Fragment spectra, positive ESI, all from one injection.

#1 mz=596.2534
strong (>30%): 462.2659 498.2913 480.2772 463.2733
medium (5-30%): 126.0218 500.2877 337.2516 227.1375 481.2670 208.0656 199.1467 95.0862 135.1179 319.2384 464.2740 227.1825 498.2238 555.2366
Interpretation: Likely formula C26H45NO10S2 ([M+H]+, ion C26H46NO10S2+). Class: Steroids and steroid derivatives. Elutes at 6.4 min.
Peak assignments: m/z 95.0862 C7H11+; m/z 126.0218 C2H8NO3S+; m/z 135.1179 C10H15+; m/z 199.1467 C15H19+; m/z 208.0656 C7H14NO4S+; m/z 227.1825 C14H27S+; m/z 319.2384 C24H31+; m/z 337.2516 C24H33O+; m/z 463.2733 C23H43O7S+; m/z 481.2670 C23H45O6S2+; m/z 498.2238 C21H40NO8S2+ (loss of C5H6O2); m/z 498.2913 C26H44NO6S+ (loss of H2O4S)
Candidates for C26H45NO10S2 [M+H]+, with the chance of each: 3-Sulfocholyltaurine, CC(CCC(=O)NCCS(=O)(=O)O)C1CCC2C3C(O)CC4CC(OS(=O)(=O)O)CCC4(C)C3CC(O)C12C (0.42); CC(CCC(=O)NCCS(=O)(=O)O)C1CCC2C3C(OS(=O)(=O)O)CC4CC(O)CCC4(C)C3CC(O)C12C (0.12); other (0.46)

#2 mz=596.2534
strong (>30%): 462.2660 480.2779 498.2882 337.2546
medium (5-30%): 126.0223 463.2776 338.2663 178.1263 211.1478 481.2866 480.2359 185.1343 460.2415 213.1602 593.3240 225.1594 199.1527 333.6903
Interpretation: Tentative composition C26H46NO10S2+. Class: Steroids and steroid derivatives. Elutes at 6.4 min.
Peak assignments: m/z 126.0223 C2H8NO3S+; m/z 178.1263 C8H20NOS+; m/z 199.1527 C12H23S+; m/z 211.1478 C16H19+; m/z 338.2663 C20H36NO3+; m/z 460.2415 C19H42NO7S2+; m/z 498.2882 C26H44NO6S+ (loss of H2O4S)
Candidates for C26H45NO10S2 [M+H]+, with the chance of each: 3-Sulfocholyltaurine, CC(CCC(=O)NCCS(=O)(=O)O)C1CCC2C3C(O)CC4CC(OS(=O)(=O)O)CCC4(C)C3CC(O)C12C (0.20); CC(CCC(=O)NCCS(=O)(=O)O)C1CCC2C3C(OS(=O)(=O)O)CC4CC(O)CCC4(C)C3CC(O)C12C (0.08); CC(CCC(=O)NCCS(=O)(=O)O)C1CCC2C3C(OS(=O)(=O)O)C(O)C4CC(O)CCC4(C)C3CCC12C (0.05); other (0.67)

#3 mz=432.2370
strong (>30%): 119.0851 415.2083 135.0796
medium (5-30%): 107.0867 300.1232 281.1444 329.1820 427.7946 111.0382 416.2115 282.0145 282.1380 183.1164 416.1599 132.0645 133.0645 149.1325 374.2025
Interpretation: Tentative composition C24H34NO6+. Elutes at 6.4 min.
Peak assignments: m/z 107.0867 C8H11+; m/z 119.0851 C9H11+; m/z 132.0645 C5H10NO3+; m/z 133.0645 C9H9O+; m/z 135.0796 C9H11O+; m/z 149.1325 C11H17+; m/z 183.1164 C14H15+; m/z 300.1232 C17H18NO4+; m/z 415.2083 C24H31O6+ (loss of NH3)

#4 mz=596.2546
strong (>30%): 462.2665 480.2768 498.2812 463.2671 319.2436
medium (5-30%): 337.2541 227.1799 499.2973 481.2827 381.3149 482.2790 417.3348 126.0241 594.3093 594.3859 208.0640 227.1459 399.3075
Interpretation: Tentative composition C26H46NO10S2+. Class: Steroids and steroid derivatives. Elutes at 6.4 min.
Peak assignments: m/z 208.0640 C7H14NO4S+; m/z 227.1459 C13H23OS+; m/z 227.1799 C17H23+; m/z 381.3149 C24H45OS+; m/z 399.3075 C23H43O5+
Candidates for C26H45NO10S2 [M+H]+, with the chance of each: 3-Sulfocholyltaurine, CC(CCC(=O)NCCS(=O)(=O)O)C1CCC2C3C(O)CC4CC(OS(=O)(=O)O)CCC4(C)C3CC(O)C12C (0.06); CC(CCC(=O)NCCS(=O)(=O)O)C1CCC2C3C(OS(=O)(=O)O)CC4CC(O)CCC4(C)C3CC(O)C12C (0.04); other (0.90)

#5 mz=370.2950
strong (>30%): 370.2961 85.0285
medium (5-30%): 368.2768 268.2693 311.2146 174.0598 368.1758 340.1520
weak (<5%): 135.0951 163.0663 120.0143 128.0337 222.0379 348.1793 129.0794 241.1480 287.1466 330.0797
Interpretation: Tentative composition C21H40NO4+. Elutes at 6.4 min.

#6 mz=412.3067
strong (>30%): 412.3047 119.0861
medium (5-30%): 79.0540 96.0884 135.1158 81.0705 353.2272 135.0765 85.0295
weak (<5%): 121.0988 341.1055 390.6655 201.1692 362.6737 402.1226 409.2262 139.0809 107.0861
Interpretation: Tentative composition C23H42NO5+. Elutes at 6.5 min.
Peak assignments: m/z 79.0540 C6H7+; m/z 81.0705 C6H9+; m/z 85.0295 C4H5O2+; m/z 107.0861 C8H11+; m/z 119.0861 C9H11+; m/z 135.1158 C10H15+; m/z 412.3047 C23H42NO5+ precursor
Candidates for C23H38O5 [M+NH4]+, with the chance of each: Gemeprost, CCCCC(C)(C)C(O)C=CC1C(O)CC(=O)C1CCCCC=CC(=O)OC (0.10); other (0.90)

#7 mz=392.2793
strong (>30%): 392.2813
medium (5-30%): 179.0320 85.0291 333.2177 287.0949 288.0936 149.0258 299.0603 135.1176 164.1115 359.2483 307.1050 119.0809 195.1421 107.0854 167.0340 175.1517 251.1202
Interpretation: Tentative composition C23H38NO4+. A better scan would help confirm this. Elutes at 6.5 min.

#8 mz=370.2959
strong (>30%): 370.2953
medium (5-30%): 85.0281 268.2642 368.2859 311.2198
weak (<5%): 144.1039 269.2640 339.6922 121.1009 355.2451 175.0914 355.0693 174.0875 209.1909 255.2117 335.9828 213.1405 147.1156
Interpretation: Tentative composition C21H40NO4+. Elutes at 6.5 min.
Peak assignments: m/z 85.0281 C4H5O2+; m/z 121.1009 C9H13+; m/z 147.1156 C11H15+; m/z 209.1909 C14H25O+; m/z 255.2117 C19H27+; m/z 268.2642 C17H34NO+; m/z 311.2198 C18H31O4+ (loss of C3H9N); m/z 370.2953 C21H40NO4+ precursor

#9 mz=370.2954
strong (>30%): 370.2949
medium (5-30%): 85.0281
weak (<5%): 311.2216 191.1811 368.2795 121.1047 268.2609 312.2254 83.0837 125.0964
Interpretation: Composition C21H40NO4+; not identified further. A better scan would help confirm this. Elutes at 6.5 min.
Peak assignments: m/z 85.0281 C4H5O2+; m/z 125.0964 C8H13O+; m/z 191.1811 C14H23+; m/z 268.2609 C17H34NO+; m/z 311.2216 C18H31O4+ (loss of C3H9N); m/z 370.2949 C21H40NO4+ precursor

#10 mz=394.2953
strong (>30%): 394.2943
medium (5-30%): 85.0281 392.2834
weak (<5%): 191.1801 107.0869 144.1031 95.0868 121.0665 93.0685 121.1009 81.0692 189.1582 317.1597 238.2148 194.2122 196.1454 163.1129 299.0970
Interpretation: Tentative composition C23H40NO4+. Elutes at 6.6 min.
Peak assignments: m/z 81.0692 C6H9+; m/z 85.0281 C4H5O2+; m/z 93.0685 C7H9+; m/z 95.0868 C7H11+; m/z 107.0869 C8H11+; m/z 121.1009 C9H13+; m/z 144.1031 C7H14NO2+; m/z 163.1129 C11H15O+; m/z 191.1801 C14H23+; m/z 238.2148 C15H28NO+; m/z 394.2943 C23H40NO4+ precursor

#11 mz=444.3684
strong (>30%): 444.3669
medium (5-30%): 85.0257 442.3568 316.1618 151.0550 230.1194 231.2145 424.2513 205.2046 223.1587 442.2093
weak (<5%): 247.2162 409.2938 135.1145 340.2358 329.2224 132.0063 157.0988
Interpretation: Composition C25H50NO5+; not identified further. A better scan would help confirm this. Elutes at 6.6 min.

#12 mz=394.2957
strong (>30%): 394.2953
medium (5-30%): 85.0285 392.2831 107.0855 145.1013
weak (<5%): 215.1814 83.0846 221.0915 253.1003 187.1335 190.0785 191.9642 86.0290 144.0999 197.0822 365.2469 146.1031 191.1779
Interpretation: Tentative composition C23H40NO4+. Class: Fatty Acyls. Elutes at 6.6 min.
Peak assignments: m/z 83.0846 C6H11+; m/z 85.0285 C4H5O2+; m/z 107.0855 C8H11+; m/z 145.1013 C11H13+; m/z 187.1335 C10H19O3+; m/z 191.1779 C14H23+; m/z 197.0822 C10H13O4+; m/z 215.1814 C16H23+; m/z 394.2953 C23H40NO4+ precursor

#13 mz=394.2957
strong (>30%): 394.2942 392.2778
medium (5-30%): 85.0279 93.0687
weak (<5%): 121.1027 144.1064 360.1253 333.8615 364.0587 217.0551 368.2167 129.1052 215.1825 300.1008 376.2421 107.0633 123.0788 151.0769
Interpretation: Tentative composition C23H40NO4+. Elutes at 6.6 min.

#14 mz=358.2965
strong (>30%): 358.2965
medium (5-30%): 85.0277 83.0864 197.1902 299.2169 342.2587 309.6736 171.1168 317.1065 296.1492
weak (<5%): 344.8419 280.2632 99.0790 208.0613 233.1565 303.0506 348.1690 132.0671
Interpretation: Tentative composition C20H40NO4+. A better scan would help confirm this. Elutes at 6.6 min.

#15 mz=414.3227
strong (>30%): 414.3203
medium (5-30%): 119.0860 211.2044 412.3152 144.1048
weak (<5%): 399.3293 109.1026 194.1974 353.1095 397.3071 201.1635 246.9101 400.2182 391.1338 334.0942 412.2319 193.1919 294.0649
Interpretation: Tentative composition C23H44NO5+. A better scan would help confirm this. Elutes at 6.6 min.

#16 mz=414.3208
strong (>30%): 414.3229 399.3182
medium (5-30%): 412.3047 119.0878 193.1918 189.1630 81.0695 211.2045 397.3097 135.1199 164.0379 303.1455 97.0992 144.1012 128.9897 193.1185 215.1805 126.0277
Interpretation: Composition C23H44NO5+; not identified further. A better scan would help confirm this. Elutes at 6.7 min.

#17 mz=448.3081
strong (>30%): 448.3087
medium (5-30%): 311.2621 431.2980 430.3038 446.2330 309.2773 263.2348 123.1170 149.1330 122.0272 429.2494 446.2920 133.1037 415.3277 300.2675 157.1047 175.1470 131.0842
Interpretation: Likely formula C23H45NO5S ([M+H]+, ion C23H46NO5S+). A better scan would help confirm this. Elutes at 6.7 min.
Peak assignments: m/z 122.0272 C3H8NO2S+; m/z 123.1170 C9H15+; m/z 131.0842 C10H11+; m/z 133.1037 C7H17S+; m/z 149.1330 C11H17+; m/z 157.1047 C9H17S+; m/z 175.1470 C13H19+; m/z 263.2348 C18H31O+; m/z 300.2675 C21H34N+; m/z 309.2773 C20H37O2+; m/z 448.3087 C23H46NO5S+ precursor

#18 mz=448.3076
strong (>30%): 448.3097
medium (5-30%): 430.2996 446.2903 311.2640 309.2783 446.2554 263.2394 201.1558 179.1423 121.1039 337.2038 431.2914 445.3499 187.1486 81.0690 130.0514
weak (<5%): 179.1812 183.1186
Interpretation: Tentative composition C23H46NO5S+. A better scan would help confirm this. Elutes at 6.7 min.
Peak assignments: m/z 81.0690 C6H9+; m/z 130.0514 C5H8NO3+; m/z 179.1423 C12H19O+; m/z 187.1486 C14H19+; m/z 263.2394 C18H31O+; m/z 309.2783 C20H37O2+; m/z 337.2038 C16H33O5S+; m/z 430.2996 C23H44NO4S+ (loss of H2O); m/z 448.3097 C23H46NO5S+ precursor

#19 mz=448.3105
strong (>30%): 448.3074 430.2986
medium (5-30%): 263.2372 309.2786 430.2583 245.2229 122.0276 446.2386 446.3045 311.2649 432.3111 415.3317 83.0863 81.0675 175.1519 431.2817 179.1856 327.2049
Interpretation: Tentative composition C23H46NO5S+. A better scan would help confirm this. Elutes at 6.7 min.
Peak assignments: m/z 83.0863 C6H11+; m/z 122.0276 C3H8NO2S+; m/z 175.1519 C10H23S+; m/z 263.2372 C18H31O+; m/z 309.2786 C20H37O2+; m/z 430.2986 C23H44NO4S+ (loss of H2O); m/z 431.2817 C23H43O5S+ (loss of NH3); m/z 448.3074 C23H46NO5S+ precursor

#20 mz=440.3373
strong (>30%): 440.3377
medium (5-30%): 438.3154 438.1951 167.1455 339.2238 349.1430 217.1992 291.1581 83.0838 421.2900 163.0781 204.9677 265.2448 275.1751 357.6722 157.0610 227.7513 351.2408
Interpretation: Tentative composition C25H46NO5+. A better scan would help confirm this. Elutes at 6.8 min.

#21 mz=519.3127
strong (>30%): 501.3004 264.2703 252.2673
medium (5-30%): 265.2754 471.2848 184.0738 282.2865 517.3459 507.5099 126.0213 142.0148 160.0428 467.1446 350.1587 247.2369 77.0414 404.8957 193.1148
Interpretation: Losses from the precursor: H2O to 501.3004. Elutes at 6.8 min.

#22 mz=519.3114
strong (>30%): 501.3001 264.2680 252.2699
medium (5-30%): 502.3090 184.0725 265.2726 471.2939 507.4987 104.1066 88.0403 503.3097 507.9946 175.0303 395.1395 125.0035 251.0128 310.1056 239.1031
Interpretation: Losses from the precursor: H2O to 501.3001. Low-mass fragments fit 104.1066 C5H14NO+, 88.0403 C3H6NO2+. Elutes at 6.8 min.

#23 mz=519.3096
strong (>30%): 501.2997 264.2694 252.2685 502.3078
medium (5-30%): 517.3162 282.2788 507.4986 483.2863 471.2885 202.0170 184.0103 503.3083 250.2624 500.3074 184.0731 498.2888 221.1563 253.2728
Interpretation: Ranked ion formulas (unconfirmed): C28H43N2O7+ 0.21. Losses from the precursor: H2O to 501.2997, 2 H2O to 483.2863. Elutes at 6.8 min.

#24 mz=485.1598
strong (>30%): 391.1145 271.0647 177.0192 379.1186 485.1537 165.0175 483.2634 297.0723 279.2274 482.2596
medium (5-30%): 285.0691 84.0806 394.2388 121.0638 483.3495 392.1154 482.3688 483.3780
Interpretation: Low-mass fragments fit 84.0806 C5H10N+. Possible markers: 84.0806 (lysine or pipecolate immonium). Elutes at 6.8 min.

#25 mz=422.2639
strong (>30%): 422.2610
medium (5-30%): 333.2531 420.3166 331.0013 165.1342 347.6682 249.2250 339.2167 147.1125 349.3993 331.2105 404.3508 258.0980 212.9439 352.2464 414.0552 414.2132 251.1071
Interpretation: Tentative composition C20H37N3NaO5+. Another ion of the same compound would help confirm this. Elutes at 6.9 min.

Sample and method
Species: Mus musculus
Instrument: maXis
Study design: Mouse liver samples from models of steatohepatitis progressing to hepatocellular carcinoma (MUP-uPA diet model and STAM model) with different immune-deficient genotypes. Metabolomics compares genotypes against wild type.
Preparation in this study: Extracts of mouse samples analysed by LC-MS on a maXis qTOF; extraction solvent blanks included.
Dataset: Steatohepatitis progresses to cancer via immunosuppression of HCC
